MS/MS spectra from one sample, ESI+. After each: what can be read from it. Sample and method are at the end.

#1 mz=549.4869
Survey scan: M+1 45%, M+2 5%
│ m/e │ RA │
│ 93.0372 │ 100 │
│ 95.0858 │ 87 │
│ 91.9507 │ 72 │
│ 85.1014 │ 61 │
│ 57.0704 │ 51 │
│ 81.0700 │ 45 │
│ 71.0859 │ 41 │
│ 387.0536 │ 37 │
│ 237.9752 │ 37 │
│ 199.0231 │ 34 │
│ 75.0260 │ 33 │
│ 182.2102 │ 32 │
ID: The ion is C35H65O4+. A better scan would help confirm this. Retention time: 20.3 min. CE 27.5.

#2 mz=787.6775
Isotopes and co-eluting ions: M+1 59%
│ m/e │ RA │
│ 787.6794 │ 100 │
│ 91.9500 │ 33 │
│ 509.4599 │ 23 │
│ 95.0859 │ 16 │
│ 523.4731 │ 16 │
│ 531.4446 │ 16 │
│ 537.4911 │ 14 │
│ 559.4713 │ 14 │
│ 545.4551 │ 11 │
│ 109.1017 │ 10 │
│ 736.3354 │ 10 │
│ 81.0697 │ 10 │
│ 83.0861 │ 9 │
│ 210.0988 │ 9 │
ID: The ion is C48H92NaO6+. Class: Glycerolipids. This ion alone may not settle the call. Retention time: 20.4 min. CE 27.5.
Annotated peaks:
81.0697 = C6H9+
83.0861 = C6H11+
95.0859 = C7H11+
109.1017 = C8H13+
531.4446 = C32H60NaO4+
545.4551 = C33H62NaO4+
559.4713 = C34H64NaO4+
787.6794 = C48H92NaO6+ (precursor)

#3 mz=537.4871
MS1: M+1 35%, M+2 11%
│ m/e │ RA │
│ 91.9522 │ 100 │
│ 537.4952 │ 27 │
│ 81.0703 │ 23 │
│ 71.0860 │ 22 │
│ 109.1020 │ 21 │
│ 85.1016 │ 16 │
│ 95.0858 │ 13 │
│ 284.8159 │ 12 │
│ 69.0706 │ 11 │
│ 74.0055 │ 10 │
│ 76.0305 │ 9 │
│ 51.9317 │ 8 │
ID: No confident match or formula. Retention time: 20.5 min. CE 27.5.

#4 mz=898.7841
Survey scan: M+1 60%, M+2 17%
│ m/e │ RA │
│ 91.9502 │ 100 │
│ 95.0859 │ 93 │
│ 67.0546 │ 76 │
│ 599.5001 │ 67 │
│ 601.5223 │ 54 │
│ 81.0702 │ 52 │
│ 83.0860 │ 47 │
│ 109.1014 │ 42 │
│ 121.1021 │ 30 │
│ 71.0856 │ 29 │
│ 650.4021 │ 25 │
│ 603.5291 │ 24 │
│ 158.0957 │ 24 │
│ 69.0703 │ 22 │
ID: The ion is C57H104NO6+. Retention time: 20.5 min. CE 27.5.
Annotated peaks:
67.0546 = C5H7+
69.0703 = C5H9+
71.0856 = C5H11+
81.0702 = C6H9+
83.0860 = C6H11+
95.0859 = C7H11+
109.1014 = C8H13+
121.1021 = C9H13+
601.5223 = C39H69O4+

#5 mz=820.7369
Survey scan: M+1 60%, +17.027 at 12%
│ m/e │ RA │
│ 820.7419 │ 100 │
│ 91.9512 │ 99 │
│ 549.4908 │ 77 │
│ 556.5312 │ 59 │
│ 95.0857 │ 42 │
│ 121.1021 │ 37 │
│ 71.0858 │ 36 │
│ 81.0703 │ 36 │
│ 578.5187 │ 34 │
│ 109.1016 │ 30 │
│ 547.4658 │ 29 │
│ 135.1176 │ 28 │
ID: The ion is C51H98NO6+. Class: Glycerolipids. Retention time: 20.6 min. CE 27.5.
Annotated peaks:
71.0858 = C5H11+
81.0703 = C6H9+
95.0857 = C7H11+
109.1016 = C8H13+
121.1021 = C9H13+
135.1176 = C10H15+
549.4908 = C35H65O4+
556.5312 = C34H70NO4+
578.5187 = C36H68NO4+
820.7419 = C51H98NO6+ (precursor)

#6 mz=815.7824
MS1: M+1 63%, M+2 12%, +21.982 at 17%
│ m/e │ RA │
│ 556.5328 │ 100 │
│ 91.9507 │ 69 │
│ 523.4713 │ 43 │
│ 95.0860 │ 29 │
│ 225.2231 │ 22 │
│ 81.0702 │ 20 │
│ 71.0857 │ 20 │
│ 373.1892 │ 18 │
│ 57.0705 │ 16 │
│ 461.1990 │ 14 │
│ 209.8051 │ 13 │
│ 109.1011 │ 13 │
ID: No annotation. Retention time: 20.6 min. CE 27.5.

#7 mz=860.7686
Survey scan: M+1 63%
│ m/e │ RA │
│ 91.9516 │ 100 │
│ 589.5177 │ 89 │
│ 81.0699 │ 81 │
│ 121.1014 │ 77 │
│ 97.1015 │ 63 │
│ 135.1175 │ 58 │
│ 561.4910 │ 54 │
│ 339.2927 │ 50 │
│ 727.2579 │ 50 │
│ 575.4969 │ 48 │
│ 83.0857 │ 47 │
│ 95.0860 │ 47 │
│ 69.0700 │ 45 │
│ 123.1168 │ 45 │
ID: The ion is C54H102NO6+. Class: Glycerolipids. Retention time: 20.6 min. CE 27.5.
Annotated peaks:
69.0700 = C5H9+
81.0699 = C6H9+
83.0857 = C6H11+
95.0860 = C7H11+
97.1015 = C7H13+
121.1014 = C9H13+
123.1168 = C9H15+
135.1175 = C10H15+
561.4910 = C36H65O4+
589.5177 = C38H69O4+

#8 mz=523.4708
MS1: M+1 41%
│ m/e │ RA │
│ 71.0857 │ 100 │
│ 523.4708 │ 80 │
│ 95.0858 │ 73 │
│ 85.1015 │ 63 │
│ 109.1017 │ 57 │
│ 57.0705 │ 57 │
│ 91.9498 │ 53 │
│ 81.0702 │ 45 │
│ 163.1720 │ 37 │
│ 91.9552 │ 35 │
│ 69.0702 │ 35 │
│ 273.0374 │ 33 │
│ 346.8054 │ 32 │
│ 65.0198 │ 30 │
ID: Ion C33H63O4+, likely [M+H-H2O]+ of C33H64O5; structure open. Class: Glycerolipids. A better scan would help confirm this. Retention time: 20.6 min. CE 27.5.
Annotated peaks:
57.0705 = C4H9+
69.0702 = C5H9+
71.0857 = C5H11+
81.0702 = C6H9+
85.1015 = C6H13+
95.0858 = C7H11+
109.1017 = C8H13+
523.4708 = C33H63O4+ (precursor)

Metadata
Acquired on: Thermo Q Exactive Orbitrap
Study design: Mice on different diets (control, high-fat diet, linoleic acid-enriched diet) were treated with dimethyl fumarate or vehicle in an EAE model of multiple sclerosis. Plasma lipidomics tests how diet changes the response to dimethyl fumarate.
Run type: blank
Title: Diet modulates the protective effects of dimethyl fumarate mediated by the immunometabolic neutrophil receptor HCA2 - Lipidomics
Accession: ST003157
